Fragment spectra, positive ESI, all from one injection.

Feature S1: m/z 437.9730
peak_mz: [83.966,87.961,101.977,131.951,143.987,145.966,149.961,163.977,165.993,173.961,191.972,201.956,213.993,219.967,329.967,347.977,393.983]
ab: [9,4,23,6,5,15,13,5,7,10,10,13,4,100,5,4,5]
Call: Reads as inorganic or metal-containing ion. (p = 0.80). RT 2.8 min.

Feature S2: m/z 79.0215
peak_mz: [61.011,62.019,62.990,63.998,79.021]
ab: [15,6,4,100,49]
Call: Dimethyl sulfoxide, C[S+](C)[O-]; C2H6OS, [M+H]+. No standard was run. (p = 0.90). RT 2.8 min.
Structure candidates for C2H6OS [M+H]+, most likely first: 90% Dimethyl sulfoxide, C[S+](C)[O-]; 10% something else
Peaks: 79.021 = precursor; 62.990 = CH3OS+; 61.011 = C2H5S+

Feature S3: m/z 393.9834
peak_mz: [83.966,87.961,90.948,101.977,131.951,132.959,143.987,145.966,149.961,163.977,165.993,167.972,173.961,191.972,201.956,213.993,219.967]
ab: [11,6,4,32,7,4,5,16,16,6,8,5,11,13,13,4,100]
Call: Reads as inorganic or metal-containing ion. (p = 0.80). RT 2.8 min.

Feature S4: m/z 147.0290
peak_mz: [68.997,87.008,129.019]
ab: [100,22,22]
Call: Likely Acetonedicarboxylic acid, O=C(O)CC(=O)CC(=O)O (C5H6O5, [M+H]+). (p = 0.79). RT 2.8 min.
Structure candidates for C5H6O5 [M+H]+, most likely first: 79% Acetonedicarboxylic acid, O=C(O)CC(=O)CC(=O)O; 21% something else
Peaks: 129.019 = C5H5O4+; 87.008 = C3H3O3+; 68.997 = C3HO2+

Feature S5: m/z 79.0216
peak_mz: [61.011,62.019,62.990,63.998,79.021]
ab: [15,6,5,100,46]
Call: Dimethyl sulfoxide, C[S+](C)[O-]; C2H6OS, [M+H]+. No standard was run. (p = 0.90). RT 2.8 min.
Structure candidates for C2H6OS [M+H]+, most likely first: 90% Dimethyl sulfoxide, C[S+](C)[O-]; 10% something else
Peaks: 79.021 = precursor; 62.990 = CH3OS+; 61.011 = C2H5S+

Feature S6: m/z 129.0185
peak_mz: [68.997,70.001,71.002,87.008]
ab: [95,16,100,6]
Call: The ion is C5H5O4+. This ion alone may not settle the call. Some main peaks are unassigned, so the spectrum may be mixed. RT 2.8 min.

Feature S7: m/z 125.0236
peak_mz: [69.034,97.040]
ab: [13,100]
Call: Best ion formula, uncertain: C6H5O3+. Some main peaks are unassigned, so the spectrum may be mixed. RT 2.9 min.

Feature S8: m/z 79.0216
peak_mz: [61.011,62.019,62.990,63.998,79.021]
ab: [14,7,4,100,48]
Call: Dimethyl sulfoxide, C[S+](C)[O-]; C2H6OS, [M+H]+. No standard was run. (p = 0.90). RT 2.9 min.
Structure candidates for C2H6OS [M+H]+, most likely first: 90% Dimethyl sulfoxide, C[S+](C)[O-]; 10% something else
Peaks: 79.021 = precursor; 62.990 = CH3OS+; 61.011 = C2H5S+

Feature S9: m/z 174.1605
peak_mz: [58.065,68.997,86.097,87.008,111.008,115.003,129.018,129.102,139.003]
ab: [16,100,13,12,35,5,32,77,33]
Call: Best ion formula, uncertain: C8H20N3O+. The call may need more than this one scan. Some main peaks are unassigned, so the spectrum may be mixed. RT 2.9 min.

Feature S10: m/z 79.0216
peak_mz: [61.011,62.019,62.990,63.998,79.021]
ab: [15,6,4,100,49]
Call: Dimethyl sulfoxide, C[S+](C)[O-]; C2H6OS, [M+H]+. No standard was run. (p = 0.90). RT 2.9 min.
Structure candidates for C2H6OS [M+H]+, most likely first: 90% Dimethyl sulfoxide, C[S+](C)[O-]; 10% something else
Peaks: 79.021 = precursor; 62.990 = CH3OS+; 61.011 = C2H5S+

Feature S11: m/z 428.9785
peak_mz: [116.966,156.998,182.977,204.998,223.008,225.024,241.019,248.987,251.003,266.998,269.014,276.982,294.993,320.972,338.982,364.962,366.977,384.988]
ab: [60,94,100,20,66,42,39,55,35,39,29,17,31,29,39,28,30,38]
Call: Mass differences fit CO2 to 384.988, CH2O2 + H2O to 364.962. RT 3.0 min.

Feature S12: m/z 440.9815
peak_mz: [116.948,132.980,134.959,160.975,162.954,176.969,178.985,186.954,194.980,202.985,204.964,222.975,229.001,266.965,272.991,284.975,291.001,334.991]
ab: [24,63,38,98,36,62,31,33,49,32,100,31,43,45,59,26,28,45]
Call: Reads as inorganic or metal-containing ion. (p = 0.80). RT 3.0 min.

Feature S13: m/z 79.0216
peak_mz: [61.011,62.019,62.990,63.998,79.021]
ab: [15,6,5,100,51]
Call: Dimethyl sulfoxide, C[S+](C)[O-]; C2H6OS, [M+H]+. No standard was run. (p = 0.90). RT 3.0 min.
Structure candidates for C2H6OS [M+H]+, most likely first: 90% Dimethyl sulfoxide, C[S+](C)[O-]; 10% something else
Peaks: 79.021 = precursor; 62.990 = CH3OS+; 61.011 = C2H5S+

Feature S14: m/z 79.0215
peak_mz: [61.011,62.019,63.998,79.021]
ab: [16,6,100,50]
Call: Dimethyl sulfoxide, C[S+](C)[O-]; C2H6OS, [M+H]+. No standard was run. (p = 0.90). RT 3.0 min.
Structure candidates for C2H6OS [M+H]+, most likely first: 90% Dimethyl sulfoxide, C[S+](C)[O-]; 10% something else
Peaks: 79.021 = precursor; 61.011 = C2H5S+

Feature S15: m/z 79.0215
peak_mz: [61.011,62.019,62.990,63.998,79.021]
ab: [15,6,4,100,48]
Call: Dimethyl sulfoxide, C[S+](C)[O-]; C2H6OS, [M+H]+. No standard was run. (p = 0.90). RT 3.1 min.
Structure candidates for C2H6OS [M+H]+, most likely first: 90% Dimethyl sulfoxide, C[S+](C)[O-]; 10% something else
Peaks: 79.021 = precursor; 62.990 = CH3OS+; 61.011 = C2H5S+

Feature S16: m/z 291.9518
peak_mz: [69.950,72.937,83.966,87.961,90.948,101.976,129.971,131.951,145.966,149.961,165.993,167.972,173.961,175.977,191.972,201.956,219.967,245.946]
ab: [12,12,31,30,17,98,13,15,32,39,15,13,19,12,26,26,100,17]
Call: Reads as inorganic or metal-containing ion. (p = 0.80). RT 3.1 min.

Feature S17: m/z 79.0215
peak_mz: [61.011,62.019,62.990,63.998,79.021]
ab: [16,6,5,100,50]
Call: Dimethyl sulfoxide, C[S+](C)[O-]; C2H6OS, [M+H]+. No standard was run. (p = 0.90). RT 3.1 min.
Structure candidates for C2H6OS [M+H]+, most likely first: 90% Dimethyl sulfoxide, C[S+](C)[O-]; 10% something else
Peaks: 79.021 = precursor; 62.990 = CH3OS+; 61.011 = C2H5S+

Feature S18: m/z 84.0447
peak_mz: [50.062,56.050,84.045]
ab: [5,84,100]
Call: C4H6NO+; most likely C4H5NO as [M+H]+. No structure assigned. A better scan would help confirm this. (p = 0.79). RT 3.1 min.
Peaks: 84.045 = precursor; 56.050 = C3H6N+

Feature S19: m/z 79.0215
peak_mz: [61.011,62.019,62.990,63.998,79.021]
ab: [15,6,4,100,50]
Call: Dimethyl sulfoxide, C[S+](C)[O-]; C2H6OS, [M+H]+. No standard was run. (p = 0.90). RT 3.2 min.
Structure candidates for C2H6OS [M+H]+, most likely first: 90% Dimethyl sulfoxide, C[S+](C)[O-]; 10% something else
Peaks: 79.021 = precursor; 62.990 = CH3OS+; 61.011 = C2H5S+

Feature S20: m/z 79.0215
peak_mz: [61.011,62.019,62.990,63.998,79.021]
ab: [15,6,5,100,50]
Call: Dimethyl sulfoxide, C[S+](C)[O-]; C2H6OS, [M+H]+. No standard was run. (p = 0.90). RT 3.2 min.
Structure candidates for C2H6OS [M+H]+, most likely first: 90% Dimethyl sulfoxide, C[S+](C)[O-]; 10% something else
Peaks: 79.021 = precursor; 62.990 = CH3OS+; 61.011 = C2H5S+

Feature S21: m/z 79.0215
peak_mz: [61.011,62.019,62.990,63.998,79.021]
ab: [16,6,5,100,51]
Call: Dimethyl sulfoxide, C[S+](C)[O-]; C2H6OS, [M+H]+. No standard was run. (p = 0.90). RT 3.3 min.
Structure candidates for C2H6OS [M+H]+, most likely first: 90% Dimethyl sulfoxide, C[S+](C)[O-]; 10% something else
Peaks: 79.021 = precursor; 62.990 = CH3OS+; 61.011 = C2H5S+

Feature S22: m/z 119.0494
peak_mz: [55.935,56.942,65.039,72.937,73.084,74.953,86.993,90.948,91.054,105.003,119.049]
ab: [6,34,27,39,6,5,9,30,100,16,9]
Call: [M+H-H2O]+ of C8H8O2; a weak lead is Phenylacetic acid, O=C(O)Cc1ccccc1 or something close to it. Likely class: Benzene and substituted derivatives. (p = 0.63). RT 3.3 min.
Structure candidates for C8H8O2 [M+H-H2O]+, most likely first: 36% Phenylacetic acid, O=C(O)Cc1ccccc1; 64% something else
Peaks: 119.049 = precursor; 91.054 = C7H7+; 65.039 = C5H5+

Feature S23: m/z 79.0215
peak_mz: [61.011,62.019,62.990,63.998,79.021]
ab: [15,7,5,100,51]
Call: Dimethyl sulfoxide, C[S+](C)[O-]; C2H6OS, [M+H]+. No standard was run. (p = 0.90). RT 3.3 min.
Structure candidates for C2H6OS [M+H]+, most likely first: 90% Dimethyl sulfoxide, C[S+](C)[O-]; 10% something else
Peaks: 79.021 = precursor; 62.990 = CH3OS+; 61.011 = C2H5S+

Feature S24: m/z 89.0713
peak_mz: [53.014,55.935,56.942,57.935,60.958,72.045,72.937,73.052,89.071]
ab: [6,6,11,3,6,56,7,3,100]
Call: C3H9N2O+; most likely C3H8N2O as [M+H]+. No structure assigned. (p = 0.82). RT 3.4 min.
Structure candidates for C3H8N2O [M+H]+, most likely first: 15% 1,1-Dimethylurea, CN(C)C(N)=O; 8% ethylurea, CCNC(N)=O; 6% alaninamide, CC(N)C(N)=O; 5% beta-alaninamide, NCCC(N)=O; 66% something else
Peaks: 89.071 = precursor; 72.045 = C3H6NO+

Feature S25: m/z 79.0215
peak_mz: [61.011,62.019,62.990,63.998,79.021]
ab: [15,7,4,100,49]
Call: Dimethyl sulfoxide, C[S+](C)[O-]; C2H6OS, [M+H]+. No standard was run. (p = 0.90). RT 3.4 min.
Structure candidates for C2H6OS [M+H]+, most likely first: 90% Dimethyl sulfoxide, C[S+](C)[O-]; 10% something else
Peaks: 79.021 = precursor; 62.990 = CH3OS+; 61.011 = C2H5S+

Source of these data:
Sample origin: Mus musculus
MS platform: Orbitrap ID-X
Preparation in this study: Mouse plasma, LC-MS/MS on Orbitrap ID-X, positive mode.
Time: 24 h
Material: plasma
Treatment: Daboia russelii venom
Method: positive mode, Orbitrap ID-X
Data set: Snake Metabolomics bothrops Daboia
MassIVE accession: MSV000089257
